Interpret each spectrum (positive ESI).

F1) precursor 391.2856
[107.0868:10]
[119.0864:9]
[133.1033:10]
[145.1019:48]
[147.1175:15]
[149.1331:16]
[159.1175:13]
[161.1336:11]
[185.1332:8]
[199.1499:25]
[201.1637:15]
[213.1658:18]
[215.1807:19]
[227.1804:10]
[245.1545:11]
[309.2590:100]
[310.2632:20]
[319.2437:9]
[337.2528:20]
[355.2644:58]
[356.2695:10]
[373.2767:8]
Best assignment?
Tentatively 12-Ketolithocholic acid, CC(CCC(=O)O)C1CCC2C3CCC4CC(O)CCC4(C)C3CC(=O)C12C (C24H38O4, [M+H]+). Class: Steroids and steroid derivatives. (p = 0.56). Retention time: 5.6 min.
Annotated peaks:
  107.0868 = C8H11+
  119.0864 = C9H11+
  133.1033 = C10H13+
  145.1019 = C11H13+
  147.1175 = C11H15+
  149.1331 = C11H17+
  159.1175 = C12H15+
  161.1336 = C12H17+
  185.1332 = C14H17+
  199.1499 = C15H19+
  201.1637 = C15H21+
  213.1658 = C16H21+
  215.1807 = C16H23+
  227.1804 = C17H23+
  245.1545 = C16H21O2+
  309.2590 = C23H33+ (CH6O4 lost)
  319.2437 = C24H31+ (H8O4 lost)
  337.2528 = C24H33O+ (3 H2O lost)
  355.2644 = C24H35O2+ (2 H2O lost)
  373.2767 = C24H37O3+ (H2O lost)
Candidates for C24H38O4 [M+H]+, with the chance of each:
  12-Ketolithocholic acid, CC(CCC(=O)O)C1CCC2C3CCC4CC(O)CCC4(C)C3CC(=O)C12C, p=0.56
  CC(CC(O)C(=O)O)C1CCC2C3CCC4CCCCC4(C)C3CC(=O)C12C, p=0.05
  7beta-Hydroxy-12-oxo-5beta-cholan-24-oic Acid, CC(CCC(=O)O)C1CCC2C3C(O)CC4CCCCC4(C)C3CC(=O)C12C, p=0.04
  not listed, p=0.35

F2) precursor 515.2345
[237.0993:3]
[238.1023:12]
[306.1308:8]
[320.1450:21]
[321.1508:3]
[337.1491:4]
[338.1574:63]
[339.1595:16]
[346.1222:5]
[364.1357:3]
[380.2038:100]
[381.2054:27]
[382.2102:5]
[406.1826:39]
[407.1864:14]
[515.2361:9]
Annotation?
Likely formula C31H31FN2O4 ([M+H]+, ion C31H32FN2O4+). (p = 0.84). Retention time: 5.7 min.
Candidates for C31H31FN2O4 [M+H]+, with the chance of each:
  CC(C)c1c(C(=O)Nc2ccc(O)cc2)c(-c2ccccc2)c(-c2ccc(F)cc2)n1CCCCC(=O)O (in silico), p=0.16
  not listed, p=0.84

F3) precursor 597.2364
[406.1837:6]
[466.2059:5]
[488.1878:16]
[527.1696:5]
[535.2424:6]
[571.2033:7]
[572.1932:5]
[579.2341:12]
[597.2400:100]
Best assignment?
Tentatively ortho-Hydroxyatorvastatin, CC(C)c1c(C(=O)Nc2ccccc2O)c(-c2ccccc2)c(-c2ccc(F)cc2)n1CCC(O)CC(O)CC(=O)O or a related isomer (C33H35FN2O6, [M+Na]+). (p = 0.60). Retention time: 5.7 min.
Annotated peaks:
  527.1696 = C28H25FN2NaO6+ (C5H10 lost)
  535.2424 = C32H33FN2NaO3+ (CH2O3 lost)
  579.2341 = C33H33FN2NaO5+ (H2O lost)
  597.2400 = precursor
Candidates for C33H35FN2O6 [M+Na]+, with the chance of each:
  ortho-Hydroxyatorvastatin, CC(C)c1c(C(=O)Nc2ccccc2O)c(-c2ccccc2)c(-c2ccc(F)cc2)n1CCC(O)CC(O)CC(=O)O, p=0.50
  not listed, p=0.50

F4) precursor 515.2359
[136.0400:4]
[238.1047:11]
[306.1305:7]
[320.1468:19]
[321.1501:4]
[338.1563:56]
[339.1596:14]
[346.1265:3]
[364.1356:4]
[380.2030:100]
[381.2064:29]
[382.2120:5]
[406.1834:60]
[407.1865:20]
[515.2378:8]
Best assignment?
Likely formula C31H31FN2O4 ([M+H]+, ion C31H32FN2O4+). (p = 0.84). Retention time: 6.4 min.
Annotated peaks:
  238.1047 = C16H13FN+
  515.2378 = precursor
Candidates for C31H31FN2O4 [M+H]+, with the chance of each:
  CC(C)c1c(C(=O)Nc2ccc(O)cc2)c(-c2ccccc2)c(-c2ccc(F)cc2)n1CCCCC(=O)O (in silico), p=0.16
  not listed, p=0.84

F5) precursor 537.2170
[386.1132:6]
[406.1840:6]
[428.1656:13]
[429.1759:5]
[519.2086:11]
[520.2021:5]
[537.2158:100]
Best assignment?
Likely formula C31H31FN2O4 ([M+Na]+, ion C31H31FN2NaO4+). This ion alone may not settle the call. (p = 0.79). Retention time: 6.4 min.
Annotated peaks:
  519.2086 = C31H29FN2NaO3+ (H2O lost)
  537.2158 = precursor

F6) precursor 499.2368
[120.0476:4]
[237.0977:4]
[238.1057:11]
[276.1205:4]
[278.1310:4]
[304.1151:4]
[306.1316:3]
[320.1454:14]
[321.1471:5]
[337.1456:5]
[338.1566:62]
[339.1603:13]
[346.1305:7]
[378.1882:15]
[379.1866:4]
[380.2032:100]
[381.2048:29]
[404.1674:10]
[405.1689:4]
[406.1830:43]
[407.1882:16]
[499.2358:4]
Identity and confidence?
Tentatively CC(C)c1c(C(=O)Nc2ccccc2)c(-c2ccccc2)c(-c2ccc(F)cc2)n1CCCCC(=O)O (C31H31FN2O3, [M+H]+). This scan alone may not settle the call. (p = 0.69). Retention time: 6.5 min.
Annotated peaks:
  120.0476 = C4H7FNO2+
  238.1057 = C16H13FN+
  276.1205 = C19H15FN+
  337.1456 = C25H18F+
  346.1305 = C22H17FNO2+
Candidates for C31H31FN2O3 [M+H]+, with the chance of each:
  CC(C)c1c(C(=O)Nc2ccccc2)c(-c2ccccc2)c(-c2ccc(F)cc2)n1CCCCC(=O)O, p=0.69
  not listed, p=0.31

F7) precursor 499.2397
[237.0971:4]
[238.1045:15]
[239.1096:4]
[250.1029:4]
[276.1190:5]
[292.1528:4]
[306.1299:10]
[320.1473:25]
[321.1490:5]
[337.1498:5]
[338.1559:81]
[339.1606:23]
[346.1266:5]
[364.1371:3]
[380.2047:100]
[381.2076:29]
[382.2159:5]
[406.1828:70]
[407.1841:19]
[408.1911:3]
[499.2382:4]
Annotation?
Tentatively CC(C)c1c(C(=O)Nc2ccccc2)c(-c2ccccc2)c(-c2ccc(F)cc2)n1CCCCC(=O)O (C31H31FN2O3, [M+H]+). This scan alone may not settle the call. (p = 0.69). Retention time: 6.6 min.
Annotated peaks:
  238.1045 = C16H13FN+
  276.1190 = C19H15FN+
  346.1266 = C22H17FNO2+
  382.2159 = C27H28NO+
  499.2382 = precursor
Candidates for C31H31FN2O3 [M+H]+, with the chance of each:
  CC(C)c1c(C(=O)Nc2ccccc2)c(-c2ccccc2)c(-c2ccc(F)cc2)n1CCCCC(=O)O, p=0.69
  not listed, p=0.31

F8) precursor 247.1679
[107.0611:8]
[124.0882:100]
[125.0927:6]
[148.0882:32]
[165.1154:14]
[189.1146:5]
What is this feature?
Best ion formula, uncertain: C12H19N6+. (p = 0.74). Retention time: 12.2 min.
Annotated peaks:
  107.0611 = C6H7N2+
  124.0882 = C6H10N3+
  148.0882 = C8H10N3+ (C4H9N3 lost)
  165.1154 = C8H13N4+ (C4H6N2 lost)
  189.1146 = C10H13N4+ (C2H6N2 lost)

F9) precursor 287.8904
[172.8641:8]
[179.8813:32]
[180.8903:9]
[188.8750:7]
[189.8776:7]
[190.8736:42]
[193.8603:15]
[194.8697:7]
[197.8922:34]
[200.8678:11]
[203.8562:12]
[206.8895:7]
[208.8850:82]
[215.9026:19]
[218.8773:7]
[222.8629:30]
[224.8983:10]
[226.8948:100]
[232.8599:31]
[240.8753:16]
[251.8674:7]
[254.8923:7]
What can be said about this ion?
Reads as inorganic or metal-containing ion. (p = 0.80). Retention time: 12.4 min.

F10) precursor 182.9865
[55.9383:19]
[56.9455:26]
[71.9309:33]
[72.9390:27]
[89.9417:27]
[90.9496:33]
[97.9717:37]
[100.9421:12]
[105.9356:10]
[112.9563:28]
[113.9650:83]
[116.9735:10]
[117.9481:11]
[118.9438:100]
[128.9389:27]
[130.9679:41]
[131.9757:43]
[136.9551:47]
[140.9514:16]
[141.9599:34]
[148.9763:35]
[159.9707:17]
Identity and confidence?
Reads as inorganic or metal-containing ion. (p = 0.80). Retention time: 12.4 min.

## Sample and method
Organism or sample type: Homo sapiens
MS platform: impact
Study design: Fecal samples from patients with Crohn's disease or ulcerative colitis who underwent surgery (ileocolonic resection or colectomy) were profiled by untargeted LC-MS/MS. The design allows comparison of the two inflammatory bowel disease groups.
Sample: clinical group: Crohn's disease; material: feces; treatment: surgery (ileocolonic resection or colectomy)
Project: SEED Grants - IBD Fecal
